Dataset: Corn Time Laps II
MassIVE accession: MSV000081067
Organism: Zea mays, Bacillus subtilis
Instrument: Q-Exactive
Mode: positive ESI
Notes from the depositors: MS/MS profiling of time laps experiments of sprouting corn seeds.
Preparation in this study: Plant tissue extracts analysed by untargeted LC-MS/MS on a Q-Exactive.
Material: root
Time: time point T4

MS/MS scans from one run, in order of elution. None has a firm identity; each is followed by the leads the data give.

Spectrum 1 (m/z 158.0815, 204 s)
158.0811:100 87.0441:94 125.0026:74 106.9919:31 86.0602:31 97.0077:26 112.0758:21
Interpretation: Tentative composition C7H12NO3+.

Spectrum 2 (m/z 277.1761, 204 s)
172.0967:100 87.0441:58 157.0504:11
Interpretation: Tentative composition C12H25N2O5+. A better scan would help confirm this.

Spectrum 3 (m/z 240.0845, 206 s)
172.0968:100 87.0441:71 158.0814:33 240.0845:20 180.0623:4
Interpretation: Ranked ion formulas (unconfirmed): C9H15NNaO5+, score 0.22. By mass alone: 158.0814 C7H12NO3+, 87.0441 C4H7O2+.
